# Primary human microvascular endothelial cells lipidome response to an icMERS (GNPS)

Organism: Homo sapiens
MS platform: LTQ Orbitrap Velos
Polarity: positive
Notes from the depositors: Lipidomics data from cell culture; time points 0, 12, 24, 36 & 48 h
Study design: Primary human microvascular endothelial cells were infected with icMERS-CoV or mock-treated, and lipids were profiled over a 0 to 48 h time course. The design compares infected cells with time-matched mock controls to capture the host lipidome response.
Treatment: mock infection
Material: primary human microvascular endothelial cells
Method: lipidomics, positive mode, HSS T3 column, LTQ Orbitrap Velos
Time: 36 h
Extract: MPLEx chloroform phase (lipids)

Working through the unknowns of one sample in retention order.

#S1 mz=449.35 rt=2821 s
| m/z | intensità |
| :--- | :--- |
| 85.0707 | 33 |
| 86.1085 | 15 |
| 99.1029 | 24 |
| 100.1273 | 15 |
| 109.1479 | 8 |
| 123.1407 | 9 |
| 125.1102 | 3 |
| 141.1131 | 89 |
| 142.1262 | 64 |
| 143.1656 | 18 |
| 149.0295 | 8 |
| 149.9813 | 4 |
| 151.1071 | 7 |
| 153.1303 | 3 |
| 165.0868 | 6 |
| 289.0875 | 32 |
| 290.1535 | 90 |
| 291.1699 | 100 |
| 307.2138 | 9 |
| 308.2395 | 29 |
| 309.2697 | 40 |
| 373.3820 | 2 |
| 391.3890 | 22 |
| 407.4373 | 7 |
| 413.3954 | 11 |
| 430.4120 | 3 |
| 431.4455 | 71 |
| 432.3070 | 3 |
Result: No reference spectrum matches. Formula: undetermined. Low-mass fragments fit 151.1071 C5H15N2O3+, 141.1131 C6H13N4+.

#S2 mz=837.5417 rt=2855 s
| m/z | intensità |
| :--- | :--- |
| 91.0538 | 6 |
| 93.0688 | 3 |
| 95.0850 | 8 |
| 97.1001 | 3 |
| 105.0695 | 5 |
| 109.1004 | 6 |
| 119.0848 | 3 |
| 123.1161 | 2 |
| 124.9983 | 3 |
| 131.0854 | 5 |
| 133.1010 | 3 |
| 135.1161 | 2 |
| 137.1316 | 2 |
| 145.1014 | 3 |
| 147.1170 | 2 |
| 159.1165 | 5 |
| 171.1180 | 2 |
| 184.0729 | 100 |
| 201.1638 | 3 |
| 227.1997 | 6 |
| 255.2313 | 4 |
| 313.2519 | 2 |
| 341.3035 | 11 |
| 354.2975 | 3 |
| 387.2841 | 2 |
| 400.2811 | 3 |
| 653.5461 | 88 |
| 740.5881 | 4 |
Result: Tentatively the lipid PS 40:6 (C46H78NO10P, [M+H]+). What was isolated is the M+1 isotope of that ion. Confidence 0.66.

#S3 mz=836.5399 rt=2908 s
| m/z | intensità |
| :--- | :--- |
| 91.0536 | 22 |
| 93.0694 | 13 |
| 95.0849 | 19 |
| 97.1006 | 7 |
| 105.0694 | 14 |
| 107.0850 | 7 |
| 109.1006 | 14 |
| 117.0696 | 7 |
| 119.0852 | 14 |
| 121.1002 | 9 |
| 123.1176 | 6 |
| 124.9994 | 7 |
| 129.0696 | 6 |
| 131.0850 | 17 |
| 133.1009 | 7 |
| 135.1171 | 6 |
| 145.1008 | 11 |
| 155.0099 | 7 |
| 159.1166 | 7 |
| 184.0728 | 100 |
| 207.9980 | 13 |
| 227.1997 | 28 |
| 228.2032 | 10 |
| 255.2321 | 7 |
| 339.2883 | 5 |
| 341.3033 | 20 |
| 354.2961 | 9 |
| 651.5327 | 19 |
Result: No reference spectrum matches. Formula: undetermined. Low-mass fragments fit 159.1166 C12H15+, 145.1008 C11H13+, 135.1171 C10H15+, 133.1009 C10H13+, 131.0850 C10H11+, 129.0696 C10H9+, 121.1002 C9H13+, 119.0852 C9H11+, 117.0696 C9H9+, 109.1006 C8H13+, 107.0850 C8H11+, 105.0694 C8H9+, 97.1006 C7H13+, 95.0849 C7H11+, 93.0694 C7H9+, 91.0536 C7H7+. Possible markers: 91.0536 (benzyl or tropylium).

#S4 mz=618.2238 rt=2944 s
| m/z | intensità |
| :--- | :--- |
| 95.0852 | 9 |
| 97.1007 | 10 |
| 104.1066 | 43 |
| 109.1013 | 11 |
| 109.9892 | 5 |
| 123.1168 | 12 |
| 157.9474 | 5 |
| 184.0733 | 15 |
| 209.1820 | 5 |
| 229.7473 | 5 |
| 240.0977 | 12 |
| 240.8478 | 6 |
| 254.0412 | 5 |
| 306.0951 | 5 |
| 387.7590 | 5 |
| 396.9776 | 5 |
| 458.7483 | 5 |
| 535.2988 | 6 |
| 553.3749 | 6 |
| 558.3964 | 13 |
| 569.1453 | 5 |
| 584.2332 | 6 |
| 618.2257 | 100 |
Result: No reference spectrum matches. Formula: undetermined. Low-mass fragments fit 123.1168 C9H15+, 109.1013 C8H13+, 104.1066 C5H14NO+, 97.1007 C7H13+, 95.0852 C7H11+. Possible markers: 104.1066 (choline).

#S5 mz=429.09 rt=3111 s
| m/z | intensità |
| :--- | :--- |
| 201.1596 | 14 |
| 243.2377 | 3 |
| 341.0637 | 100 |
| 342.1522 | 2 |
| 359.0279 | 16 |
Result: Reads as siloxane background ion. This scan alone may not settle the call. Confidence 0.93.

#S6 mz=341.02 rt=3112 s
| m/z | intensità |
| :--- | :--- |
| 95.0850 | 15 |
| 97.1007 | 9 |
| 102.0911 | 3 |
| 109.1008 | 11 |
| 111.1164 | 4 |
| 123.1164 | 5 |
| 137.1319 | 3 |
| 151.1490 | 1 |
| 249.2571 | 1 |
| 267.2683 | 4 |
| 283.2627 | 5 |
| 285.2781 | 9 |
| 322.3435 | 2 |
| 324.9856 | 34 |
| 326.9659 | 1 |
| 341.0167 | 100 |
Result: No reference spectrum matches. Formula: undetermined. Low-mass fragments fit 137.1319 C10H17+, 123.1164 C9H15+, 111.1164 C8H15+, 109.1008 C8H13+, 102.0911 C5H12NO+, 97.1007 C7H13+, 95.0850 C7H11+.

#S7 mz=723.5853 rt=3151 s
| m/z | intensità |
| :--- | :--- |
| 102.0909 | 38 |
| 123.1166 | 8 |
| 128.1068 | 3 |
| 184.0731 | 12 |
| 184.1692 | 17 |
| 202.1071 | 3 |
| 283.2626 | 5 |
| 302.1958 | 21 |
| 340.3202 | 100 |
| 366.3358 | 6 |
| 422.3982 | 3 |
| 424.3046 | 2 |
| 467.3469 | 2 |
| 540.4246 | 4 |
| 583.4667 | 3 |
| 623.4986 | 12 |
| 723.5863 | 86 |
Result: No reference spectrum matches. Formula: undetermined. Low-mass fragments fit 123.1166 C9H15+, 102.0909 C5H12NO+.

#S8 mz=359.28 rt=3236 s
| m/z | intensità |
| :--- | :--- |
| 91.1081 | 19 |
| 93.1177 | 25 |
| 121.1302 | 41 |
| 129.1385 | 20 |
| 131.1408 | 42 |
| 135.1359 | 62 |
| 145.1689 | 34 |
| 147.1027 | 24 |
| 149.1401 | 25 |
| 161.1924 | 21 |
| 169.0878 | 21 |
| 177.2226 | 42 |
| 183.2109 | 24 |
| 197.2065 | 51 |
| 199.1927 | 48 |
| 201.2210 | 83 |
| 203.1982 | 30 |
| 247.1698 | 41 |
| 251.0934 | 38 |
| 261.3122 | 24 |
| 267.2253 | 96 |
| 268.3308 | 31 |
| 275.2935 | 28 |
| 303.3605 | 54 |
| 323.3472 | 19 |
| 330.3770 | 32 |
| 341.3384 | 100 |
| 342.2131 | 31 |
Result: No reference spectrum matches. Formula: undetermined. Low-mass fragments fit 145.1689 C8H21N2+, 129.1385 C7H17N2+.

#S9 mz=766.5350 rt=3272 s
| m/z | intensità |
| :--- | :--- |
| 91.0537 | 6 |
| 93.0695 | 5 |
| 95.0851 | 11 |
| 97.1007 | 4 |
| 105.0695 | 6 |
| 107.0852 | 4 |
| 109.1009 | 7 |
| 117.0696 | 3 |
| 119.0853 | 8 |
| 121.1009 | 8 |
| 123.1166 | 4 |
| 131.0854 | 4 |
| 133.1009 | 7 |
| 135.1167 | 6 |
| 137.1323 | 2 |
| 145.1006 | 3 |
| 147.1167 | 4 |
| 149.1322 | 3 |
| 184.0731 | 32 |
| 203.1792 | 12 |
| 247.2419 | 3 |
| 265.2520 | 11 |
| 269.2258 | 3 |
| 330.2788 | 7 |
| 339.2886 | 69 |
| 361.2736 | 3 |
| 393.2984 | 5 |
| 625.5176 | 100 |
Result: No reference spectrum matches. Formula: undetermined. Low-mass fragments fit 135.1167 C10H15+, 133.1009 C10H13+, 121.1009 C9H13+, 119.0853 C9H11+, 109.1009 C8H13+, 105.0695 C8H9+, 95.0851 C7H11+, 91.0537 C7H7+.

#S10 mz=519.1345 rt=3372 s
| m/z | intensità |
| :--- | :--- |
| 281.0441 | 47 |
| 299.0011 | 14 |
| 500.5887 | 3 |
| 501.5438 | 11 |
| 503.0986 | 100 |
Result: Reads as siloxane background ion. This scan alone may not settle the call. Confidence 0.84.

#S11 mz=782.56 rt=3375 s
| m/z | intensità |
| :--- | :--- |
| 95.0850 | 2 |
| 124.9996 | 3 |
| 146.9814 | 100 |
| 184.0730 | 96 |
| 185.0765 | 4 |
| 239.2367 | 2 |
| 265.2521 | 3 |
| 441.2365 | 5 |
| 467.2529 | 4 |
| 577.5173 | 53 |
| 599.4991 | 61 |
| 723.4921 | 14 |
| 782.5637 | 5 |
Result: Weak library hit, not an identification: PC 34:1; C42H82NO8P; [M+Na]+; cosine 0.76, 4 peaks. Formula: undetermined.

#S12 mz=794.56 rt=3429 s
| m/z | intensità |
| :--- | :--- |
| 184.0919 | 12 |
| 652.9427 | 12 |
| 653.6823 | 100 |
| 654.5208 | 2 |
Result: Ion formula probably C45H79NO8P+. What was isolated is the M+2 isotope of that ion.

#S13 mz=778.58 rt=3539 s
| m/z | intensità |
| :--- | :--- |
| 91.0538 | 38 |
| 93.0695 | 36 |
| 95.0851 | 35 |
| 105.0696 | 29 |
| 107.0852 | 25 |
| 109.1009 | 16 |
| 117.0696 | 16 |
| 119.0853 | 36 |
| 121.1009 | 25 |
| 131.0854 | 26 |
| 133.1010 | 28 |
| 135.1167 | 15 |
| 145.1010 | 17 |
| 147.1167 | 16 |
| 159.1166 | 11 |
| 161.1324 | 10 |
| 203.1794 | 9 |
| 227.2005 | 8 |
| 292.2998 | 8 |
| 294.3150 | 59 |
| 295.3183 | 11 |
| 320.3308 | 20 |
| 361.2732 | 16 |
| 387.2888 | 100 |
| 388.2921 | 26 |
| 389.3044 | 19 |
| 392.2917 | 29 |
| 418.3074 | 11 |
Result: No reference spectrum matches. Formula: undetermined. Low-mass fragments fit 161.1324 C12H17+, 159.1166 C12H15+, 147.1167 C11H15+, 145.1010 C11H13+, 135.1167 C10H15+, 133.1010 C10H13+, 131.0854 C10H11+, 121.1009 C9H13+, 119.0853 C9H11+, 117.0696 C9H9+, 109.1009 C8H13+, 107.0852 C8H11+, 105.0696 C8H9+, 95.0851 C7H11+, 93.0695 C7H9+, 91.0538 C7H7+. Possible markers: 91.0538 (benzyl or tropylium).

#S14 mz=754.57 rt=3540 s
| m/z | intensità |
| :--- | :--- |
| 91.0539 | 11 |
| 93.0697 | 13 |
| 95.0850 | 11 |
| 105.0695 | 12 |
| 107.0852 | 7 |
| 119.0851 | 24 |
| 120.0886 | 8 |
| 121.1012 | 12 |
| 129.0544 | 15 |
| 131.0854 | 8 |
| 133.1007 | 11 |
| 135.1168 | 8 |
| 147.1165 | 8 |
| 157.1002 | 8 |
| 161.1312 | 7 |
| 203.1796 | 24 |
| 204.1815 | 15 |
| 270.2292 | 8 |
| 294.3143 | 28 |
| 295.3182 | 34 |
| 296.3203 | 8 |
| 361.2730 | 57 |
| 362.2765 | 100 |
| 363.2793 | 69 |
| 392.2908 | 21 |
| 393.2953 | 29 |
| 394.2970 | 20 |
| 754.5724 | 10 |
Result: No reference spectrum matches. Formula: undetermined. Low-mass fragments fit 157.1002 C12H13+, 147.1165 C11H15+, 135.1168 C10H15+, 133.1007 C10H13+, 131.0854 C10H11+, 129.0544 C6H9O3+, 121.1012 C9H13+, 119.0851 C9H11+, 107.0852 C8H11+, 105.0695 C8H9+, 95.0850 C7H11+, 93.0697 C7H9+, 91.0539 C7H7+.

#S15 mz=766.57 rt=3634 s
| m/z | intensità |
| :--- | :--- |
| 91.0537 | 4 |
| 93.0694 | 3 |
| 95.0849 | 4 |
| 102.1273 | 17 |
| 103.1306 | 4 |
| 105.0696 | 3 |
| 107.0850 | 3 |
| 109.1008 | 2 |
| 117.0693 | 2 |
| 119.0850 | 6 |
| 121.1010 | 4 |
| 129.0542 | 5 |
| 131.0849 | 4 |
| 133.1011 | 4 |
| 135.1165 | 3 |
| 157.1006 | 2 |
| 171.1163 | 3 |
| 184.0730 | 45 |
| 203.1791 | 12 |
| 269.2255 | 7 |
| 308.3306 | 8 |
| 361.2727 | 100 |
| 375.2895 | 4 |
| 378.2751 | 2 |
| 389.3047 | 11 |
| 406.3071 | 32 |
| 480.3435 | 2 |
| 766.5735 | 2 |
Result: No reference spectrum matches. Formula: undetermined. Low-mass fragments fit 119.0850 C9H11+, 102.1273 C6H16N+.

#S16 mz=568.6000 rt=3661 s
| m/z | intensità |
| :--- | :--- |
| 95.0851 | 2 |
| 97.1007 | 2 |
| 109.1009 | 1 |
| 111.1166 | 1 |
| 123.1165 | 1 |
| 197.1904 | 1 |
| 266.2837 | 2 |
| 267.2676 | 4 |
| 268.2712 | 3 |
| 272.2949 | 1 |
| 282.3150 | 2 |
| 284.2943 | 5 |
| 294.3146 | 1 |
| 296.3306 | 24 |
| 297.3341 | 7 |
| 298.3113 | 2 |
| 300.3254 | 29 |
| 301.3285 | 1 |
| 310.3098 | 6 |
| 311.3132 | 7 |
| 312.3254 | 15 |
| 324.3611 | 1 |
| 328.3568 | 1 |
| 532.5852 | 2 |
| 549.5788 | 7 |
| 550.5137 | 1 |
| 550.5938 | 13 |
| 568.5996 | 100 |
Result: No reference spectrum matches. Formula: undetermined. Low-mass fragments fit 97.1007 C7H13+, 95.0851 C7H11+.

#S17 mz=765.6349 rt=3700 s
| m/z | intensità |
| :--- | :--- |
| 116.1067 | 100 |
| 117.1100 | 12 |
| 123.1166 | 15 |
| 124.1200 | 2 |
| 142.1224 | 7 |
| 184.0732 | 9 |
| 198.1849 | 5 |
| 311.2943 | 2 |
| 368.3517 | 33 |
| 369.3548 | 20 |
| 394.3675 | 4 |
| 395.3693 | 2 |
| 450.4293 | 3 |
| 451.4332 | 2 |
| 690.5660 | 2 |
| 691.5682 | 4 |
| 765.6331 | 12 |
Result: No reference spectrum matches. Formula: undetermined. Low-mass fragments fit 142.1224 C8H16NO+, 123.1166 C9H15+, 116.1067 C6H14NO+.

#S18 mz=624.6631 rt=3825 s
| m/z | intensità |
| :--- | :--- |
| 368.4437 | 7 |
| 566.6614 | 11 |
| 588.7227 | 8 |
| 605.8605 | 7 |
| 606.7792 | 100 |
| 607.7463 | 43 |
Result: Reads as inorganic or metal-containing ion. Confidence 0.80.

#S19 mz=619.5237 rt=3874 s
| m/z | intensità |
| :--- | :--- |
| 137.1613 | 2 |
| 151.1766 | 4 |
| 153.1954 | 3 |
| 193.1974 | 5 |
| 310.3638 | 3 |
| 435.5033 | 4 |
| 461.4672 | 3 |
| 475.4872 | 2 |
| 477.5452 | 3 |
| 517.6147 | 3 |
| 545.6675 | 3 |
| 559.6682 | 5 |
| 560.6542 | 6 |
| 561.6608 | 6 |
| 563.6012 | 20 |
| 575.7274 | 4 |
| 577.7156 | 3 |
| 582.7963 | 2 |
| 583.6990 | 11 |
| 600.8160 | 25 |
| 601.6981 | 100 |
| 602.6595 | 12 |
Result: Reads as inorganic or metal-containing ion. Confidence 0.65.
